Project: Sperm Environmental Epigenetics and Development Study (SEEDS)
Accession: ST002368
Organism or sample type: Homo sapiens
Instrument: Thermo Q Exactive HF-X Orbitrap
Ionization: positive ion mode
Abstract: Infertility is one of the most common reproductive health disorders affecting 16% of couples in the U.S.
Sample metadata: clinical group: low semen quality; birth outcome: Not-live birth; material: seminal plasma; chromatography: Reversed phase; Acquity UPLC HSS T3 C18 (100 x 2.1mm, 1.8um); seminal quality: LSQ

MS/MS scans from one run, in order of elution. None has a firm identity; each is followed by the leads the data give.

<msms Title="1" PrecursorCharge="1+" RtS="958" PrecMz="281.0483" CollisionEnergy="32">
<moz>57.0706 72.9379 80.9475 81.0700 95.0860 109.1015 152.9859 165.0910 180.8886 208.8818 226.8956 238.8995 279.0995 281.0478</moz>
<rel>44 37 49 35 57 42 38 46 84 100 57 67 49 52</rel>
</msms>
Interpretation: Reads as inorganic or metal-containing ion.

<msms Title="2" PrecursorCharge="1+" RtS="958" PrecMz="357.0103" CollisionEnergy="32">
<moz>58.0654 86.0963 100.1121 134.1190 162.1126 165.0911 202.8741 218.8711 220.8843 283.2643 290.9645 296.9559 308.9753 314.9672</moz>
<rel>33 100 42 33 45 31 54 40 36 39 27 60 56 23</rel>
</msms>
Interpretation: Reads as inorganic or metal-containing ion. The spectrum may be mixed.

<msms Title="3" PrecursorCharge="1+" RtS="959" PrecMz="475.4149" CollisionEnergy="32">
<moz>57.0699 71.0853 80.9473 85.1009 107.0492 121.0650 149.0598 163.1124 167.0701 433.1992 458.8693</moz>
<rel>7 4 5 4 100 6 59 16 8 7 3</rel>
<ann>"C4H9+" "" "" "" "C7H7O+" "C8H9O+" "C9H9O2+" "C11H15O+" "C9H11O3+" "" ""</ann>
</msms>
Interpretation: [M+H]+ of C31H54O3; probably octadecyl 3-(3-tert-butyl-4-hydroxyphenyl)propanoate, CCCCCCCCCCCCCCCCCCOC(=O)CCc1ccc(O)c(C(C)(C)C)c1 or a near isomer. Likely class: Fatty Acyls.
Ranked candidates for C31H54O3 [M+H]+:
octadecyl 3-(3-tert-butyl-4-hydroxyphenyl)propanoate, CCCCCCCCCCCCCCCCCCOC(=O)CCc1ccc(O)c(C(C)(C)C)c1 71%
tetradecyl 3-(3,5-ditert-butyl-4-hydroxyphenyl)propanoate, CCCCCCCCCCCCCCOC(=O)CCc1cc(C(C)(C)C)c(O)c(C(C)(C)C)c1 4%
not listed 25%

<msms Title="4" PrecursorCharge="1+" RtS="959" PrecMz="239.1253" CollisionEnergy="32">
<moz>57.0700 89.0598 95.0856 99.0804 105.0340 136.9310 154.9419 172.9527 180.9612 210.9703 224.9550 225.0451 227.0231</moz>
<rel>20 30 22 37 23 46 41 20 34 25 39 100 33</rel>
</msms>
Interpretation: Reads as metal adduct ion. A better scan would help confirm this. The spectrum may be mixed.

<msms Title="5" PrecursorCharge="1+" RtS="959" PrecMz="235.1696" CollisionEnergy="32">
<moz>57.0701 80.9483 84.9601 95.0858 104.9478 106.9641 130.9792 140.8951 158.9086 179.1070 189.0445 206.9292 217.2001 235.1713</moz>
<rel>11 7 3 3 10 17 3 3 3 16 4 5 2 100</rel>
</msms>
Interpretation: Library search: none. No confident formula. Precursor loses C4H8 to 179.1070. Low-mass fragments fit 95.0858 C7H11+, 57.0701 C4H9+. The spectrum may be mixed.

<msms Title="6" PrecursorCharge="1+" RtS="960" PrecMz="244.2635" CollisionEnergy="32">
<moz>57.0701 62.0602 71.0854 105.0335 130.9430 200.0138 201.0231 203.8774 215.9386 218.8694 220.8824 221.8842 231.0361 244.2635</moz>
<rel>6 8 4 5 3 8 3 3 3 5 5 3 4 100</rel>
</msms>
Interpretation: Likely formula C15H33NO ([M+H]+, ion C15H34NO+).

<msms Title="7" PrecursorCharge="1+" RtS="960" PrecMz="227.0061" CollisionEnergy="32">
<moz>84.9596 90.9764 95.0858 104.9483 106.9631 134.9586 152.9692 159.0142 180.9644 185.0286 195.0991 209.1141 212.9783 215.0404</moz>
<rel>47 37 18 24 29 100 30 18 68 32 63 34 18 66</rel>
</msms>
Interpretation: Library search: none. No confident formula. Precursor loses C2H6O to 180.9644. The spectrum may be mixed.

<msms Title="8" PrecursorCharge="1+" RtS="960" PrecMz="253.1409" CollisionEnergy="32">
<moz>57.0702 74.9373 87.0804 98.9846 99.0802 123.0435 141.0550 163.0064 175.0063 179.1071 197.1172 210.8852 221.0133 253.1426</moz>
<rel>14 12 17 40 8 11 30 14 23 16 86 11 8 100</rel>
<ann>"C4H9+ loss of C8H13NaO4" "" "C5H11O+ loss of C7H11NaO3" "" "C6H11O+ loss of C6H11NaO3" "C7H7O2+ loss of C5H15NaO2" "C7H9O3+ loss of C5H13NaO" "" "" "C11H15O2+ loss of CH7NaO2" "C11H17O3+ loss of CH5NaO" "" "" "C12H22NaO4+ (precursor)"</ann>
</msms>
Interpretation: Tentative composition C12H22NaO4+. The spectrum may be mixed.
Ranked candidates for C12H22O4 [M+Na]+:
Dodecanedioic acid, O=C(O)CCCCCCCCCCC(=O)O 40%
not listed 60%
